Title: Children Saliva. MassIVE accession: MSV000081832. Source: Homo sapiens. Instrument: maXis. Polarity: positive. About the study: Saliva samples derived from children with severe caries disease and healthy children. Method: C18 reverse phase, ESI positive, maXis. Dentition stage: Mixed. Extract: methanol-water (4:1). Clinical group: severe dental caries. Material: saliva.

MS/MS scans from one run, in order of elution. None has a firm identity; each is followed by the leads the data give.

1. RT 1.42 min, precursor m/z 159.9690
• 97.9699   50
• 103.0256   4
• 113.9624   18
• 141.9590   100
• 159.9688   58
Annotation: Reads as inorganic or metal-containing ion.

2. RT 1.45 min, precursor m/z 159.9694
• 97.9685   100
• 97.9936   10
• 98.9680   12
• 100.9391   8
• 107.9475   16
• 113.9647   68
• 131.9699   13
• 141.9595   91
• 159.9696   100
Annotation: Reads as inorganic or metal-containing ion.

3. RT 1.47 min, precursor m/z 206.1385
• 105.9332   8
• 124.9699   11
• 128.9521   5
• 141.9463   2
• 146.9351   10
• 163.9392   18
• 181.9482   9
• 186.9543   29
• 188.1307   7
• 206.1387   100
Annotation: Tentative composition C9H20NO4+. This scan alone may not settle the call.

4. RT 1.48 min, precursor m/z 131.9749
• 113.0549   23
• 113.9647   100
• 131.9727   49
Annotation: Tentative composition C3H2NO3S+.
Peak assignments: 113.9647 = C3NO2S+ (H2O lost)

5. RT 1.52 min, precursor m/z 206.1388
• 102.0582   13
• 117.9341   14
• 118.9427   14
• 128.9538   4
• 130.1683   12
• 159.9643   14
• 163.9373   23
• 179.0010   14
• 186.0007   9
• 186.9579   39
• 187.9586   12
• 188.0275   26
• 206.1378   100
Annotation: Tentative composition C9H20NO4+. This scan alone may not settle the call. Much of the strong signal is not assigned to this ion.

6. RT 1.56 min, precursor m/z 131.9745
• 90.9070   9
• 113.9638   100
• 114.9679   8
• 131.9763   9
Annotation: Tentative composition C3H2NO3S+. This scan alone may not settle the call.
Peak assignments: 131.9763 = C3H2NO3S+ (precursor); 113.9638 = C3NO2S+ (H2O lost)

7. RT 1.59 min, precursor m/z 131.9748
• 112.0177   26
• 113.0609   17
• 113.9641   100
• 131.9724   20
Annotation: Tentative composition C3H2NO3S+. This scan alone may not settle the call.
Peak assignments: 113.9641 = C3NO2S+ (H2O lost)

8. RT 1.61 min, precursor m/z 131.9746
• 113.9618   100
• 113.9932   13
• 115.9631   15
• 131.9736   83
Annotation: Tentative composition C3H2NO3S+. This scan alone may not settle the call.

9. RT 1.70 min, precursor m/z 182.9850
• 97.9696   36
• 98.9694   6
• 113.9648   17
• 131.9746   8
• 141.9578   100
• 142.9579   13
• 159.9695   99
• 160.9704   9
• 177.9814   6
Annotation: Reads as inorganic or metal-containing ion.

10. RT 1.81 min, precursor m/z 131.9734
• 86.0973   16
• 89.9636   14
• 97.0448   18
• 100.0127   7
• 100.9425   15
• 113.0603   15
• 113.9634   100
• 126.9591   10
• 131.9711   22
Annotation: Likely iron adduct ion: FeC2H6NO2+. This scan alone may not settle the call.

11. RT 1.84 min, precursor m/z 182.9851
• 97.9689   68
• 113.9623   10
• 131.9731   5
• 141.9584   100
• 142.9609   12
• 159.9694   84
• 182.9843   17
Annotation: Reads as inorganic or metal-containing ion.

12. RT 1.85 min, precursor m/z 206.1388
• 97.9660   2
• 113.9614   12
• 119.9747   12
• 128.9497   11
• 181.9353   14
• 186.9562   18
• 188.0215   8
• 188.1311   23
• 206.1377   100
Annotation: Tentative composition C9H20NO4+.

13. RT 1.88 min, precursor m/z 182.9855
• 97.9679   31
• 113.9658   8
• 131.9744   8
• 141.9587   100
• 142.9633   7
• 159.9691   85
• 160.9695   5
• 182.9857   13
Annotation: Reads as inorganic or metal-containing ion.

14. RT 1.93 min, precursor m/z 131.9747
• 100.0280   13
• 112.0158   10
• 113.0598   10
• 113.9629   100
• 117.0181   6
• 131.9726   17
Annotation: Tentative composition C3H2NO3S+. This scan alone may not settle the call.

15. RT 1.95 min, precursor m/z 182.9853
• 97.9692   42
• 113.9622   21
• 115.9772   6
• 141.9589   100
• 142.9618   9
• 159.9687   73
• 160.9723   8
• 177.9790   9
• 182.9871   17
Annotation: Reads as inorganic or metal-containing ion.

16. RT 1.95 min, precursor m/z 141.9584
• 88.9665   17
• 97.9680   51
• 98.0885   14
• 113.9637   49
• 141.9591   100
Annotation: Tentative composition C4NO3S+. Another ion of the same compound would help confirm this.

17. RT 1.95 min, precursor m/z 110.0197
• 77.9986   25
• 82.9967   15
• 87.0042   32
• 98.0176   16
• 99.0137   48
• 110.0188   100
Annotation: Likely magnesium adduct ion: MgC2H7O2Na+. This scan alone may not settle the call.

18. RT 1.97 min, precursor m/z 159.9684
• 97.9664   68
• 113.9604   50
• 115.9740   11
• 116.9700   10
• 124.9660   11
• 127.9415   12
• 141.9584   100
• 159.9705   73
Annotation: Reads as inorganic or metal-containing ion. This scan alone may not settle the call.

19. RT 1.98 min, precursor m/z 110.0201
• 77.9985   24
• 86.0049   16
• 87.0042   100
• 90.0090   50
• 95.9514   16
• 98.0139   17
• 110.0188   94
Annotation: Likely magnesium adduct ion: MgC2H7O2Na+. This scan alone may not settle the call.
